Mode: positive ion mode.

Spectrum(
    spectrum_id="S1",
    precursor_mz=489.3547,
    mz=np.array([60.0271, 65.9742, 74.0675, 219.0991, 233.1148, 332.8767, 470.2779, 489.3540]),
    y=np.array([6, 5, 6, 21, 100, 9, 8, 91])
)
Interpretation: Tentative composition C28H50NaO5+. Retention 9.2 min.
Fragment ions: 219.0991: C11H16NaO3+ | 233.1148: C12H18NaO3+ | 489.3540: C28H50NaO5+ (precursor)

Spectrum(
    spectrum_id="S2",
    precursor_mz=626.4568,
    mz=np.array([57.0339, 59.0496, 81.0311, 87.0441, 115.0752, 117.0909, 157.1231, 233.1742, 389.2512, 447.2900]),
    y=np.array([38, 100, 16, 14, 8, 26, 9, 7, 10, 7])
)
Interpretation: Fragments with one fitting formula: 117.0909 C6H13O2+, 115.0752 C6H11O2+, 87.0441 C4H7O2+, 59.0496 C3H7O+. No confident formula. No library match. Retention 10.4 min.

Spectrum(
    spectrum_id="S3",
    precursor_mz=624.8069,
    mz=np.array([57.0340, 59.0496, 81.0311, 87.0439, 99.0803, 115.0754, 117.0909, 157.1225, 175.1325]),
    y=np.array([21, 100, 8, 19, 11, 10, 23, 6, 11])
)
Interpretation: Fragments with one fitting formula: 157.1225 C9H17O2+, 117.0909 C6H13O2+, 115.0754 C6H11O2+, 99.0803 C6H11O+, 87.0439 C4H7O2+. No confident formula. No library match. Retention 10.5 min.

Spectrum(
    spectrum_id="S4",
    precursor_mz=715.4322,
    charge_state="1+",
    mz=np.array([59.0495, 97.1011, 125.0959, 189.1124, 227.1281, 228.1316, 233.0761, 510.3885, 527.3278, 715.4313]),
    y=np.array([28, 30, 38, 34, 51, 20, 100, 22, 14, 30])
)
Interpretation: Fragments with one fitting formula: 97.1011 C7H13+, 59.0495 C3H7O+. No confident formula. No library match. Retention 8.9 min.

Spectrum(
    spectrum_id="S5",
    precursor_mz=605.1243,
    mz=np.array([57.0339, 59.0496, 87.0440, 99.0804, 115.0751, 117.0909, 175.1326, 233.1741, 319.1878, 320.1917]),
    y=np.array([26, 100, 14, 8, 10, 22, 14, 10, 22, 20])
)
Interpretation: Fragments with one fitting formula: 117.0909 C6H13O2+, 115.0751 C6H11O2+, 99.0804 C6H11O+, 87.0440 C4H7O2+, 59.0496 C3H7O+, 57.0339 C3H5O+. No confident formula. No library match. Retention 10.2 min.

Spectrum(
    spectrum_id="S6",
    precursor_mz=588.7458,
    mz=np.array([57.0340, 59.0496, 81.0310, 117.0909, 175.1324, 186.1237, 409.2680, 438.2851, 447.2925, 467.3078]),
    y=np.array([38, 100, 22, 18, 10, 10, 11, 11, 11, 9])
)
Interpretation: Fragments with one fitting formula: 117.0909 C6H13O2+, 59.0496 C3H7O+. No confident formula. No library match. Retention 10.0 min.

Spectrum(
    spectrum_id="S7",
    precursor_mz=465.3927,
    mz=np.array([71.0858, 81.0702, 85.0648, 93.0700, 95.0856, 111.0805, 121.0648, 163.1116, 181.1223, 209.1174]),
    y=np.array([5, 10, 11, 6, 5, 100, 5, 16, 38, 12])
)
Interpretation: Tentative composition C29H53O4+. This ion alone may not settle the call. Retention 8.9 min.
Fragment ions: 71.0858: C5H11+ | 81.0702: C6H9+ | 85.0648: C5H9O+ | 93.0700: C7H9+ | 95.0856: C7H11+ | 111.0805: C7H11O+ | 121.0648: C8H9O+ | 163.1116: C11H15O+ | 181.1223: C11H17O2+ | 209.1174: C12H17O3+

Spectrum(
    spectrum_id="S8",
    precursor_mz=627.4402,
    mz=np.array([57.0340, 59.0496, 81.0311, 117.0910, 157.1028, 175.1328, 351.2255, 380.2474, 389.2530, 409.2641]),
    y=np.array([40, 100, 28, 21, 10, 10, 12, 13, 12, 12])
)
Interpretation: Fragments with one fitting formula: 117.0910 C6H13O2+, 59.0496 C3H7O+. No confident formula. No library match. Retention 10.5 min.

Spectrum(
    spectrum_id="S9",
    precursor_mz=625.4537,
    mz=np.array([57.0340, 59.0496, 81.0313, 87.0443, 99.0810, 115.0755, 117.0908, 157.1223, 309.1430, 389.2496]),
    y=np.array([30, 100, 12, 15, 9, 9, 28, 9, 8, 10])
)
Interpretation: Fragments with one fitting formula: 157.1223 C9H17O2+, 117.0908 C6H13O2+, 115.0755 C6H11O2+, 87.0443 C4H7O2+, 59.0496 C3H7O+. No confident formula. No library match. Retention 10.4 min.

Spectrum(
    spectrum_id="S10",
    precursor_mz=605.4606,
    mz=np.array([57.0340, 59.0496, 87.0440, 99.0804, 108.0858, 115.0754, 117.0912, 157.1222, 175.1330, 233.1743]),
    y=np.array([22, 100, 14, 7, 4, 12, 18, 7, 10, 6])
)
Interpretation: Fragments with one fitting formula: 157.1222 C9H17O2+, 117.0912 C6H13O2+, 115.0754 C6H11O2+, 99.0804 C6H11O+, 87.0440 C4H7O2+, 59.0496 C3H7O+. Candidate ion formulas, none certain: C33H65O9+ (65% of fragment height). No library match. Retention 10.2 min.

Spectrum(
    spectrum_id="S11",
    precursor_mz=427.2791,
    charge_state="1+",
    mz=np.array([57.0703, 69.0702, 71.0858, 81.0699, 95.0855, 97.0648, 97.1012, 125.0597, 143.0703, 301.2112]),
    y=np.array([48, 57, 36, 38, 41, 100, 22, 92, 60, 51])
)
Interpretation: Fragments with one fitting formula: 143.0703 C7H11O3+, 125.0597 C7H9O2+, 97.1012 C7H13+, 97.0648 C6H9O+, 95.0855 C7H11+, 81.0699 C6H9+, 71.0858 C5H11+, 69.0702 C5H9+. Candidate ion formulas, none certain: C22H39N2O6+ (93% of fragment height). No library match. Retention 8.9 min.

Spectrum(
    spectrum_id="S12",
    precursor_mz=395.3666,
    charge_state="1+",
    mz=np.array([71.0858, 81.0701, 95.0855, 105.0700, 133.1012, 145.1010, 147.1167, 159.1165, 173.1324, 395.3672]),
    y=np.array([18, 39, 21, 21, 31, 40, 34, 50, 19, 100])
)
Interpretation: Likely formula C29H50O2 ([M+H-2H2O]+, ion C29H47+). Retention 9.9 min.
Fragment ions: 71.0858: C5H11+ | 81.0701: C6H9+ | 95.0855: C7H11+ | 105.0700: C8H9+ | 133.1012: C10H13+ | 145.1010: C11H13+ | 147.1167: C11H15+ | 159.1165: C12H15+ | 173.1324: C13H17+ | 395.3672: C29H47+ (precursor)

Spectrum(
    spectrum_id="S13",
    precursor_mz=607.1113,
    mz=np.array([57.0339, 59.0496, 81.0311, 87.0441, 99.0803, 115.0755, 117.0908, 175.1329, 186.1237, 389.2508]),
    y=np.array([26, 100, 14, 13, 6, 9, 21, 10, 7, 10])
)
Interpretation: Fragments with one fitting formula: 117.0908 C6H13O2+, 115.0755 C6H11O2+, 99.0803 C6H11O+, 87.0441 C4H7O2+, 57.0339 C3H5O+. No confident formula. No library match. Retention 10.2 min.

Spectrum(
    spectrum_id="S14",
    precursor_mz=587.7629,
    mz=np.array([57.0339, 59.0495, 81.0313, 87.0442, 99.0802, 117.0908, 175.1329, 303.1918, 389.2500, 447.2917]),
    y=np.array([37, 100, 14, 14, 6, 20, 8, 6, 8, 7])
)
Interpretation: Fragments with one fitting formula: 117.0908 C6H13O2+, 99.0802 C6H11O+, 87.0442 C4H7O2+, 59.0495 C3H7O+. No confident formula. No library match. Retention 10.0 min.

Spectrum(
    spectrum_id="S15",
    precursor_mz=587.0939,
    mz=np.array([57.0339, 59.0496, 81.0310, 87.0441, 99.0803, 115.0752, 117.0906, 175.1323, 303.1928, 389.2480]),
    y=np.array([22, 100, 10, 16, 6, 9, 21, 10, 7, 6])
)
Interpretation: Fragments with one fitting formula: 117.0906 C6H13O2+, 115.0752 C6H11O2+, 99.0803 C6H11O+, 87.0441 C4H7O2+, 59.0496 C3H7O+, 57.0339 C3H5O+. Candidate ion formulas, none certain: C32H20NaO10+ (75% of fragment height). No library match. Retention 10.0 min.

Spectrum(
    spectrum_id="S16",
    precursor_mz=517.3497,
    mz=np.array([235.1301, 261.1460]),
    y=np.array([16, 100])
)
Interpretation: Tentative composition C29H50NaO6+. A better scan would help confirm this. Retention 9.2 min.
Fragment ions: 235.1301: C12H20NaO3+ | 261.1460: C14H22NaO3+

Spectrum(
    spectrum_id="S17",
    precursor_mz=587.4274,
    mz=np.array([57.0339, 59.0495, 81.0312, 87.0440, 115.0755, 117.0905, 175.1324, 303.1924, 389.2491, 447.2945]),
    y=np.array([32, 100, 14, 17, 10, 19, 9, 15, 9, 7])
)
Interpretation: Fragments with one fitting formula: 117.0905 C6H13O2+, 115.0755 C6H11O2+, 87.0440 C4H7O2+, 59.0495 C3H7O+, 57.0339 C3H5O+. Candidate ion formulas, none certain: C34H60NaO6+ (77% of fragment height). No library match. Retention 10.0 min.

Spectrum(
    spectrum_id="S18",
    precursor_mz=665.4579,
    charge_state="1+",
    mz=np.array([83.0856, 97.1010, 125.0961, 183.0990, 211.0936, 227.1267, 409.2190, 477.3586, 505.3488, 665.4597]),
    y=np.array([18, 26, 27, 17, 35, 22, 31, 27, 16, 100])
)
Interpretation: Tentative composition C36H66NaO9+. Retention 9.0 min.
Fragment ions: 83.0856: C6H11+ | 97.1010: C7H13+ | 183.0990: C8H16NaO3+ | 211.0936: C9H16NaO4+ | 227.1267: C12H19O4+ | 409.2190: C20H34NaO7+ | 505.3488: C28H50NaO6+ | 665.4597: C36H66NaO9+ (precursor)

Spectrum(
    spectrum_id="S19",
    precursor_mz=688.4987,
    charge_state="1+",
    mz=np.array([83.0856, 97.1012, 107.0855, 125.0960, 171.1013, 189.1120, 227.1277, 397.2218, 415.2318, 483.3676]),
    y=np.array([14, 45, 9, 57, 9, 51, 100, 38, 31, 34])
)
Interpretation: Tentative composition C37H70NO10+. Retention 8.9 min.
Fragment ions: 83.0856: C6H11+ | 97.1012: C7H13+ | 107.0855: C8H11+ | 171.1013: C9H15O3+ | 189.1120: C9H17O4+ | 227.1277: C12H19O4+ | 415.2318: C21H35O8+ | 483.3676: C28H51O6+

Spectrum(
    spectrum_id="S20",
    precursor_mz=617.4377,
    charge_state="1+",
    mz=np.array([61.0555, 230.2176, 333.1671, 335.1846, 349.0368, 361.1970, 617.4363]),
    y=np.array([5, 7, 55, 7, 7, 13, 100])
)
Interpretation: Tentative composition C35H62NaO7+. This ion alone may not settle the call. Retention 9.2 min.
Fragment ions: 333.1671: C17H26NaO5+ | 335.1846: C19H27O5+ | 617.4363: C35H62NaO7+ (precursor)

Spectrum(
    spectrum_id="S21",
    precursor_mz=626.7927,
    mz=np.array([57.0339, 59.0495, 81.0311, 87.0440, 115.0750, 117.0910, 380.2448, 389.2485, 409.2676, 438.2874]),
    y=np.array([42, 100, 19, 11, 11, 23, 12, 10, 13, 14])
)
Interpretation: Fragments with one fitting formula: 117.0910 C6H13O2+, 115.0750 C6H11O2+, 87.0440 C4H7O2+, 59.0495 C3H7O+. No confident formula. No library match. Retention 10.4 min.

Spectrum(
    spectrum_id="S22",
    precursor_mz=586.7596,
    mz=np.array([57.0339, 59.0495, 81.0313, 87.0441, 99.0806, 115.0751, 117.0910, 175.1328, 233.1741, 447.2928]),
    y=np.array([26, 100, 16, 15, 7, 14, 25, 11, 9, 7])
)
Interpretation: Fragments with one fitting formula: 117.0910 C6H13O2+, 115.0751 C6H11O2+, 99.0806 C6H11O+, 87.0441 C4H7O2+, 59.0495 C3H7O+, 57.0339 C3H5O+. No confident formula. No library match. Retention 10.0 min.

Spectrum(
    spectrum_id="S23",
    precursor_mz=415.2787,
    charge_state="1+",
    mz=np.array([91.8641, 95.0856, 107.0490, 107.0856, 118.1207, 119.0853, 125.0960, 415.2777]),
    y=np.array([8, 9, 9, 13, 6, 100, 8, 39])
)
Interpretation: Fragments with one fitting formula: 119.0853 C9H11+, 107.0856 C8H11+, 107.0490 C7H7O+, 95.0856 C7H11+. Candidate ion formulas, none certain: C21H39N2O6+ (81% of fragment height). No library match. Retention 9.3 min.

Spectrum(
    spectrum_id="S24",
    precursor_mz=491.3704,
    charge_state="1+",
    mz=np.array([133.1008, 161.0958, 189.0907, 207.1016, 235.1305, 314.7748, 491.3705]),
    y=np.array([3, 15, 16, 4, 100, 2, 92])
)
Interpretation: Likely formula C28H52O5 ([M+Na]+, ion C28H52NaO5+). A better scan would help confirm this. Retention 9.2 min.
Fragment ions: 161.0958: C11H13O+ | 189.0907: C12H13O2+ | 207.1016: C12H15O3+ | 235.1305: C12H20NaO3+ | 491.3705: C28H52NaO5+ (precursor)

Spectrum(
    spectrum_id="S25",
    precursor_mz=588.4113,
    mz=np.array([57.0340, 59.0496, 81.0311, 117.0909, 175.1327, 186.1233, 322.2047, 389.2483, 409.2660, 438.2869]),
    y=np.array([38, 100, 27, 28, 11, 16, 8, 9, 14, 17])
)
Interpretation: Fragments with one fitting formula: 117.0909 C6H13O2+, 59.0496 C3H7O+. No confident formula. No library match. Retention 10.0 min.

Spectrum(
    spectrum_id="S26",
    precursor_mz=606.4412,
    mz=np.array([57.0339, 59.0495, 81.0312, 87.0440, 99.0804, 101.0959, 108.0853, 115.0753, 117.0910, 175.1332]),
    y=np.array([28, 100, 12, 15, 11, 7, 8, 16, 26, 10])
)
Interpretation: Fragments with one fitting formula: 117.0910 C6H13O2+, 115.0753 C6H11O2+, 101.0959 C6H13O+, 99.0804 C6H11O+, 87.0440 C4H7O2+, 59.0495 C3H7O+, 57.0339 C3H5O+. No confident formula. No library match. Retention 10.1 min.

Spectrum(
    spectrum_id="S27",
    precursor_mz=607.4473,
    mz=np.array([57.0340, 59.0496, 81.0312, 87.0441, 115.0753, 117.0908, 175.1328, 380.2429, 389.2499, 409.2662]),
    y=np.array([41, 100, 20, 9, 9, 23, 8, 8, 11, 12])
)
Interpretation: Fragments with one fitting formula: 117.0908 C6H13O2+, 115.0753 C6H11O2+, 87.0441 C4H7O2+, 59.0496 C3H7O+. No confident formula. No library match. Retention 10.2 min.

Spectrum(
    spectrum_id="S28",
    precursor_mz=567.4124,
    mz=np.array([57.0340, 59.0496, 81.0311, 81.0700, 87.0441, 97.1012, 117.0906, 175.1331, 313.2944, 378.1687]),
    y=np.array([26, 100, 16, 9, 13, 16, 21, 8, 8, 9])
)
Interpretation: Fragments with one fitting formula: 117.0906 C6H13O2+, 97.1012 C7H13+, 87.0441 C4H7O2+, 81.0700 C6H9+. No confident formula. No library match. Retention 9.7 min.

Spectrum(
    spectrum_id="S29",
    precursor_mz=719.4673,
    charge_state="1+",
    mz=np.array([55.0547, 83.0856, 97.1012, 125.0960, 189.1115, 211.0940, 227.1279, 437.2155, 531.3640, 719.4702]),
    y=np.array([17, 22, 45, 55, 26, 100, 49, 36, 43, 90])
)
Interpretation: Tentative composition C39H68NaO10+. Retention 8.9 min.
Fragment ions: 55.0547: C4H7+ | 83.0856: C6H11+ | 97.1012: C7H13+ | 189.1115: C9H17O4+ | 211.0940: C9H16NaO4+ | 227.1279: C12H19O4+ | 531.3640: C30H52NaO6+ | 719.4702: C39H68NaO10+ (precursor)

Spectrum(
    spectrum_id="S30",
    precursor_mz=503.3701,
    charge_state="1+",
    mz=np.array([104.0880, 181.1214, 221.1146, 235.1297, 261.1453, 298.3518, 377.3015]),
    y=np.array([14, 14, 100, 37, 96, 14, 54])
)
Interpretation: Candidate ion formulas, none certain: C29H52NaO5+ (75% of fragment height). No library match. Retention 8.9 min.

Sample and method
Source given for the study: environmental samples
MS platform: Q Exactive
Method: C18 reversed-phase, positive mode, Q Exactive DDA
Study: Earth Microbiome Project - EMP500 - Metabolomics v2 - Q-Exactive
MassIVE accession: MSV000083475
